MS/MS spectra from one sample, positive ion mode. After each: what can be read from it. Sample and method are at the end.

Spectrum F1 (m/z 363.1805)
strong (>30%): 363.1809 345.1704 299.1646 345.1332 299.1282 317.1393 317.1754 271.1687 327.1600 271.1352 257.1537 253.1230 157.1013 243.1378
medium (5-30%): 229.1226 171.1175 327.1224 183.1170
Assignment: C20H27O6+; most likely C20H26O6 as [M+H]+. No structure assigned. Observed at 6.7 min.
Assigned peaks: 157.1013 C12H13+ | 171.1175 C13H15+ (C7H12O6 lost) | 183.1170 C14H15+ (C6H12O6 lost) | 229.1226 C15H17O2+ (C5H10O4 lost) | 243.1378 C16H19O2+ (C4H8O4 lost) | 253.1230 C17H17O2+ (C3H10O4 lost) | 257.1537 C17H21O2+ (C3H6O4 lost) | 271.1687 C18H23O2+ (C2H4O4 lost) | 299.1282 C18H19O4+ (C2H8O2 lost) | 299.1646 C19H23O3+ (CH2O2 + H2O lost) | 317.1393 C18H21O5+ (C2H6O lost) | 317.1754 C19H25O4+ (CH2O2 lost) | 327.1600 C20H23O4+ (2 H2O lost) | 345.1704 C20H25O5+ (H2O lost) | 363.1809 precursor

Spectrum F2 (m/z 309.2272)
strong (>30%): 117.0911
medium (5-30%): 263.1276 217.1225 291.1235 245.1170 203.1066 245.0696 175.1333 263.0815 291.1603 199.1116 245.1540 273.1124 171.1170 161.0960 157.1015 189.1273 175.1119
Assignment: C15H33O6+; most likely C15H32O6 as [M+H]+. No structure assigned. Observed at 6.2 min.

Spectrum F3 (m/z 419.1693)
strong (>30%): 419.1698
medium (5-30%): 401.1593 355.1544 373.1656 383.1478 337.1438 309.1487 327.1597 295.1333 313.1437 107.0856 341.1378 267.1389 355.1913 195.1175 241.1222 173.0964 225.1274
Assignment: Tentative composition C22H27O8+. Observed at 6.2 min.
Assigned peaks: 107.0856 C8H11+ | 173.0964 C12H13O+ | 195.1175 C15H15+ | 225.1274 C16H17O+ (C6H10O7 lost) | 241.1222 C16H17O2+ (C6H10O6 lost) | 267.1389 C18H19O2+ (C4H8O6 lost) | 295.1333 C19H19O3+ (C3H8O5 lost) | 309.1487 C20H21O3+ (C2H6O5 lost) | 313.1437 C19H21O4+ (C3H6O4 lost) | 327.1597 C20H23O4+ (C2H4O4 lost) | 337.1438 C21H21O4+ (CH6O4 lost) | 341.1378 C20H21O5+ (C2H6O3 lost) | 355.1544 C21H23O5+ (CH2O2 + H2O lost) | 373.1656 C21H25O6+ (CH2O2 lost) | 401.1593 C22H25O7+ (H2O lost) | 419.1698 precursor

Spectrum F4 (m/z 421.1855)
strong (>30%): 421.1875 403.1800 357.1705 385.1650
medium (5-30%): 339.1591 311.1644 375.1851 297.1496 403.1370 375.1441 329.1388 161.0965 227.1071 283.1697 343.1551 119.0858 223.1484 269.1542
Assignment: C22H29O8+; most likely C22H28O8 as [M+H]+. No structure assigned. Observed at 6.6 min.
Assigned peaks: 119.0858 C9H11+ | 161.0965 C11H13O+ | 223.1484 C17H19+ (C5H10O8 lost) | 227.1071 C15H15O2+ (C7H14O6 lost) | 269.1542 C18H21O2+ (C4H8O6 lost) | 283.1697 C19H23O2+ (C3H6O6 lost) | 297.1496 C19H21O3+ (C3H8O5 lost) | 311.1644 C20H23O3+ (C2H6O5 lost) | 329.1388 C19H21O5+ (C3H8O3 lost) | 339.1591 C21H23O4+ (CH6O4 lost) | 343.1551 C20H23O5+ (C2H6O3 lost) | 357.1705 C21H25O5+ (CH2O2 + H2O lost) | 375.1441 C20H23O7+ (C2H6O lost) | 385.1650 C22H25O6+ (2 H2O lost) | 421.1875 precursor

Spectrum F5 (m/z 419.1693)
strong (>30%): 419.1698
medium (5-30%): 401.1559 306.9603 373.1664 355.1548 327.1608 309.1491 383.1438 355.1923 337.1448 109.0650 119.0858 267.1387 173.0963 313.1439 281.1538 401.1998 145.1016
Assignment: Likely metal adduct ion. Observed at 6.9 min.

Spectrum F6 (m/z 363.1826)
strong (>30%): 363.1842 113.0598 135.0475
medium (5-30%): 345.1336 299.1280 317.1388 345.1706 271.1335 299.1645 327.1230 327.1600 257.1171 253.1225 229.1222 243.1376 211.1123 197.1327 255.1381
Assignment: By mass alone: 113.0598 C6H9O2+. No formula scored well. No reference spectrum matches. Observed at 6.2 min.

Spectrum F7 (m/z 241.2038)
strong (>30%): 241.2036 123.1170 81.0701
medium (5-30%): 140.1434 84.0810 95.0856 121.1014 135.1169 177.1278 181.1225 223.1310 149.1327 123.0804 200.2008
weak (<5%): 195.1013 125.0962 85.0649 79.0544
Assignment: By mass alone: 140.1434 C9H18N+, 84.0810 C5H10N+. Often a marker: 84.0810 (lysine or pipecolate immonium); isomers are possible. No formula scored well. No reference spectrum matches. Observed at 6.7 min.

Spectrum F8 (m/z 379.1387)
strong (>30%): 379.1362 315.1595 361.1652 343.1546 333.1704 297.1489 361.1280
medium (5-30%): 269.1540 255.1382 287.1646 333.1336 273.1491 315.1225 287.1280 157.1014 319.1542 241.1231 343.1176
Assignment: Precursor loses H2O to 361.1280, 2 H2O to 343.1176, CH2O2 to 333.1336, CH2O2 + H2O to 315.1225. By mass alone: 157.1014 C12H13+. No formula scored well. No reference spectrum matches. Observed at 6.6 min.

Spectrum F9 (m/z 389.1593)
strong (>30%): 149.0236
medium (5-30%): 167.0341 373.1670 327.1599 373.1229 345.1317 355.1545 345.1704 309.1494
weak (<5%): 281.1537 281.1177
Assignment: Tentative composition C21H25O7+. A better scan would help confirm this. Observed at 6.4 min.
Assigned peaks: 149.0236 C8H5O3+ | 167.0341 C8H7O4+ | 281.1177 C18H17O3+ (C3H8O4 lost) | 281.1537 C19H21O2+ (C2H4O5 lost) | 309.1494 C20H21O3+ (CH4O4 lost) | 327.1599 C20H23O4+ (CH2O3 lost) | 345.1704 C20H25O5+ (CO2 lost)

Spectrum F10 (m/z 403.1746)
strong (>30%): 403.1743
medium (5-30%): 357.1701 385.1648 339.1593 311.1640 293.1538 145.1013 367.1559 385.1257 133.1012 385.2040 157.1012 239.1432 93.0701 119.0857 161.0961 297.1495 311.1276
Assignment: Tentative composition C22H27O7+. Observed at 6.9 min.
Assigned peaks: 93.0701 C7H9+ | 119.0857 C9H11+ | 133.1012 C10H13+ | 145.1013 C11H13+ | 157.1012 C12H13+ | 161.0961 C11H13O+ | 239.1432 C17H19O+ (C5H8O6 lost) | 293.1538 C20H21O2+ (C2H6O5 lost) | 297.1495 C19H21O3+ (C3H6O4 lost) | 311.1276 C19H19O4+ (C3H8O3 lost) | 311.1640 C20H23O3+ (C2H4O4 lost) | 339.1593 C21H23O4+ (CH2O2 + H2O lost) | 357.1701 C21H25O5+ (CH2O2 lost) | 385.1648 C22H25O6+ (H2O lost) | 403.1743 precursor

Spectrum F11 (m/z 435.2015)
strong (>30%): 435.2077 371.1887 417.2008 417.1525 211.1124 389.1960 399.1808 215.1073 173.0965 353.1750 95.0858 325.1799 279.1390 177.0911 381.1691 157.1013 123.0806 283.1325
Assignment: Tentative composition C23H31O8+. Observed at 6.9 min.
Candidates for C23H30O8 [M+H]+, with the chance of each: Vernolide-B, CC=C(C)C(=O)OC1CC(C)C2(OC)CCC(C)(C=C3OC(=O)C(COC(C)=O)=C31)O2, p=0.14 | none of these, p=0.86
Assigned peaks: 95.0858 C7H11+ | 123.0806 C8H11O+ | 157.1013 C12H13+ | 173.0965 C12H13O+ | 177.0911 C11H13O2+ | 211.1124 C15H15O+ | 215.1073 C14H15O2+ | 283.1325 C18H19O3+ (C5H12O5 lost) | 325.1799 C21H25O3+ (C2H6O5 lost) | 353.1750 C22H25O4+ (CH6O4 lost) | 381.1691 C23H25O5+ (3 H2O lost) | 389.1960 C22H29O6+ (CH2O2 lost) | 399.1808 C23H27O6+ (2 H2O lost)

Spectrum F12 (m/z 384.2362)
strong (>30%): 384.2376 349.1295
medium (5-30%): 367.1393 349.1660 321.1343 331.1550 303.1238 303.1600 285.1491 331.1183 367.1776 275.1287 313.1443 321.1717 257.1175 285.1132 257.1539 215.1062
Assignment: Ion formula C18H35NNaO6+; adduct and structure open. This ion alone may not settle the call. Much of the strong signal is not assigned to this ion. Observed at 6.2 min.

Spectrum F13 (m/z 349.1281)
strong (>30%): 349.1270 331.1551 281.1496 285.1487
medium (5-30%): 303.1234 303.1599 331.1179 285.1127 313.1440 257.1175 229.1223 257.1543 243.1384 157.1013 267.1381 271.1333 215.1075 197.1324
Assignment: C18H21O7+; most likely C18H20O7 as [M+H]+. No structure assigned. Observed at 6.0 min.
Assigned peaks: 157.1013 C12H13+ (C6H8O7 lost) | 197.1324 C15H17+ (C3H4O7 lost) | 215.1075 C14H15O2+ (C4H6O5 lost) | 229.1223 C15H17O2+ (C3H4O5 lost) | 243.1384 C16H19O2+ (C2H2O5 lost) | 257.1175 C16H17O3+ (C2H4O4 lost) | 271.1333 C17H19O3+ (CH2O4 lost) | 285.1127 C17H17O4+ (CH2O2 + H2O lost) | 303.1234 C17H19O5+ (CH2O2 lost) | 331.1179 C18H19O6+ (H2O lost) | 349.1270 precursor

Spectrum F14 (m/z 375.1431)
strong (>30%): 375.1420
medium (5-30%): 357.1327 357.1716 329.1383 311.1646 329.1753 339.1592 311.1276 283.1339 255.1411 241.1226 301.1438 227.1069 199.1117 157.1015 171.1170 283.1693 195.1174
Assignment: Tentative composition C18H24NaO7+. This ion alone may not settle the call. Observed at 6.6 min.
Assigned peaks: 157.1015 C12H13+ | 171.1170 C13H15+ | 195.1174 C15H15+ (C3H9NaO7 lost) | 199.1117 C14H15O+ (C4H9NaO6 lost) | 227.1069 C15H15O2+ (C3H9NaO5 lost) | 241.1226 C16H17O2+ (C2H7NaO5 lost) | 283.1339 C18H19O3+ (H5NaO4 lost) | 301.1438 C18H21O4+ (H3NaO3 lost) | 375.1420 precursor

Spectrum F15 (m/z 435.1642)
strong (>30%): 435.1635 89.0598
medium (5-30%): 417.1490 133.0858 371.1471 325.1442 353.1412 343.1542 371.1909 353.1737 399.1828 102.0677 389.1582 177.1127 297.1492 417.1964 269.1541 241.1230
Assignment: Tentative composition C22H27O9+. A better scan would help confirm this. Observed at 6.5 min.
Assigned peaks: 89.0598 C4H9O2+ | 133.0858 C6H13O3+ | 177.1127 C8H17O4+ | 241.1230 C16H17O2+ (C6H10O7 lost) | 269.1541 C18H21O2+ (C4H6O7 lost) | 297.1492 C19H21O3+ (C3H6O6 lost) | 325.1442 C20H21O4+ (C2H6O5 lost) | 343.1542 C20H23O5+ (C2H4O4 lost) | 435.1635 precursor

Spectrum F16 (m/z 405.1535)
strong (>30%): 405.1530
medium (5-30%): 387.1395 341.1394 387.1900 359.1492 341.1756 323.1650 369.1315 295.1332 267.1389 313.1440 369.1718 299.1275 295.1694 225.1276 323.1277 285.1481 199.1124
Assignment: Likely metal adduct ion. Observed at 6.3 min.

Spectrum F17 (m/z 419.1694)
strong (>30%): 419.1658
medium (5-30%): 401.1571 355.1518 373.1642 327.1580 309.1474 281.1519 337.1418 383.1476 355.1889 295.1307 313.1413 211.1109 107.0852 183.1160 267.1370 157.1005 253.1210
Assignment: Likely metal adduct ion. Observed at 6.5 min.

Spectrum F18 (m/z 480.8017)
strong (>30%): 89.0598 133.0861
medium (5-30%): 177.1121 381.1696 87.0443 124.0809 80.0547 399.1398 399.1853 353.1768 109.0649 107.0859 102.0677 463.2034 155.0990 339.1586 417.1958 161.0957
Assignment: By mass alone: 133.0861 C6H13O3+, 109.0649 C7H9O+, 107.0859 C8H11+, 89.0598 C4H9O2+, 87.0443 C4H7O2+. Often a marker: 133.0861 (polyethylene glycol unit), 89.0598 (polyethylene glycol unit); isomers are possible. No formula scored well. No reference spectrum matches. Observed at 6.1 min.

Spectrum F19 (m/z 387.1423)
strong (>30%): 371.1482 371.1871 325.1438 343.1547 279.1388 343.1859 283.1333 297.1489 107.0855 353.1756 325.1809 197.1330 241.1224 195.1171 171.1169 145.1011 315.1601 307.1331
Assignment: Tentative composition C19H24NaO7+. This ion alone may not settle the call. Observed at 6.9 min.
Assigned peaks: 107.0855 C8H11+ | 145.1011 C11H13+ | 171.1169 C13H15+ | 195.1171 C15H15+ (C4H9NaO7 lost) | 197.1330 C15H17+ (C4H7NaO7 lost) | 241.1224 C16H17O2+ (C3H7NaO5 lost) | 283.1333 C18H19O3+ (CH5NaO4 lost)

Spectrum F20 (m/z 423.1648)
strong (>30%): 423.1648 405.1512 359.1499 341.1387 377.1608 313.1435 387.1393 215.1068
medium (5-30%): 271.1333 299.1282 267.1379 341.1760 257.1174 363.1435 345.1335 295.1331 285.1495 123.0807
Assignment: C21H27O9+; most likely C21H26O9 as [M+H]+. No structure assigned. Observed at 6.2 min.
Assigned peaks: 123.0807 C8H11O+ | 215.1068 C14H15O2+ | 257.1174 C16H17O3+ (C5H10O6 lost) | 267.1379 C18H19O2+ (C3H8O7 lost) | 271.1333 C17H19O3+ (C4H8O6 lost) | 285.1495 C18H21O3+ (C3H6O6 lost) | 295.1331 C19H19O3+ (C2H8O6 lost) | 299.1282 C18H19O4+ (C3H8O5 lost) | 313.1435 C19H21O4+ (C2H6O5 lost) | 341.1387 C20H21O5+ (CH6O4 lost) | 345.1335 C19H21O6+ (C2H6O3 lost) | 359.1499 C20H23O6+ (CH2O2 + H2O lost) | 363.1435 C19H23O7+ (C2H4O2 lost) | 377.1608 C20H25O7+ (CH2O2 lost) | 423.1648 precursor

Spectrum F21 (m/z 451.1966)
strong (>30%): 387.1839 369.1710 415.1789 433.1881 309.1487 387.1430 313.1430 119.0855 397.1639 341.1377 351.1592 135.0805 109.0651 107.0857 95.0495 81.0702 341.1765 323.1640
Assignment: Tentative composition C23H31O9+. Observed at 6.5 min.
Assigned peaks: 81.0702 C6H9+ | 95.0495 C6H7O+ | 107.0857 C8H11+ | 109.0651 C7H9O+ | 119.0855 C9H11+ | 135.0805 C9H11O+ | 309.1487 C20H21O3+ (C3H10O6 lost) | 313.1430 C19H21O4+ (C4H10O5 lost) | 323.1640 C21H23O3+ (C2H8O6 lost) | 341.1377 C20H21O5+ (C3H10O4 lost) | 351.1592 C22H23O4+ (CH8O5 lost) | 369.1710 C22H25O5+ (CH6O4 lost) | 387.1430 C21H23O7+ (C2H8O2 lost) | 397.1639 C23H25O6+ (3 H2O lost)

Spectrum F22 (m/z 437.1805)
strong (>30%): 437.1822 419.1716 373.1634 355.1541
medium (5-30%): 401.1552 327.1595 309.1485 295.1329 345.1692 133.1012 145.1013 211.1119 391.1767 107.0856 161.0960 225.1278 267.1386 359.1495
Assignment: C22H29O9+; most likely C22H28O9 as [M+H]+. No structure assigned. Class: Prenol lipids. Observed at 6.6 min.
Assigned peaks: 107.0856 C8H11+ | 133.1012 C10H13+ | 145.1013 C11H13+ | 161.0960 C11H13O+ | 211.1119 C15H15O+ | 225.1278 C16H17O+ | 267.1386 C18H19O2+ (C4H10O7 lost) | 295.1329 C19H19O3+ (C3H10O6 lost) | 309.1485 C20H21O3+ (C2H8O6 lost) | 327.1595 C20H23O4+ (C2H6O5 lost) | 345.1692 C20H25O5+ (C2H4O4 lost) | 355.1541 C21H23O5+ (CH6O4 lost) | 359.1495 C20H23O6+ (C2H6O3 lost) | 391.1767 C21H27O7+ (CH2O2 lost) | 419.1716 C22H27O8+ (H2O lost) | 437.1822 precursor

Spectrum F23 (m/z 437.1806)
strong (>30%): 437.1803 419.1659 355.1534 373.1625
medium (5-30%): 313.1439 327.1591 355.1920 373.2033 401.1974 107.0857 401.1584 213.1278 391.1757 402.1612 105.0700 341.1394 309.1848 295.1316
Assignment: Tentative composition C22H29O9+. Observed at 6.9 min.
Candidates for C22H28O9 [M+H]+, with the chance of each: holocanthone, CC(=O)OC1C(=O)OC2CC3C(C)=CC(=O)C(O)C3(C)C3C4(O)OCC23C1C(C)C4O, p=0.38 | none of these, p=0.62
Assigned peaks: 105.0700 C8H9+ | 107.0857 C8H11+ | 213.1278 C15H17O+ | 313.1439 C19H21O4+ (C3H8O5 lost) | 327.1591 C20H23O4+ (C2H6O5 lost) | 341.1394 C20H21O5+ (C2H8O4 lost) | 355.1534 C21H23O5+ (CH6O4 lost) | 391.1757 C21H27O7+ (CH2O2 lost) | 437.1803 precursor

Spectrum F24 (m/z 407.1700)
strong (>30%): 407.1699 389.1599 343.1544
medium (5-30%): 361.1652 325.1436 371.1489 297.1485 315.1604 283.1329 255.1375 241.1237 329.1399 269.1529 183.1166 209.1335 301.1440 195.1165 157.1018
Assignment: C21H27O8+; most likely C21H26O8 as [M+H]+. No structure assigned. Observed at 6.3 min.
Assigned peaks: 157.1018 C12H13+ | 183.1166 C14H15+ | 195.1165 C15H15+ | 209.1335 C16H17+ (C5H10O8 lost) | 255.1375 C17H19O2+ (C4H8O6 lost) | 269.1529 C18H21O2+ (C3H6O6 lost) | 283.1329 C18H19O3+ (C3H8O5 lost) | 297.1485 C19H21O3+ (C2H6O5 lost) | 301.1440 C18H21O4+ (C3H6O4 lost) | 325.1436 C20H21O4+ (CH6O4 lost) | 343.1544 C20H23O5+ (CH2O2 + H2O lost) | 361.1652 C20H25O6+ (CH2O2 lost) | 371.1489 C21H23O6+ (2 H2O lost) | 389.1599 C21H25O7+ (H2O lost) | 407.1699 precursor

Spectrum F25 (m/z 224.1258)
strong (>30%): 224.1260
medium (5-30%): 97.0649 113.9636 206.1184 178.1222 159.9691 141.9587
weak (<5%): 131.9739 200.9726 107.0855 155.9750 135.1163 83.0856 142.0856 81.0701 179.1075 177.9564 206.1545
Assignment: Ion formula C10H19NNaO3+; adduct and structure open. This ion alone may not settle the call. Observed at 6.6 min.

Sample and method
Source given for the study: environmental samples
Acquired on: Q Exactive
This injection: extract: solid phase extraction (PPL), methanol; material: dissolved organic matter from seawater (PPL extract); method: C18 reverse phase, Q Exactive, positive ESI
Study: Lab ETNP 2017 and 2018
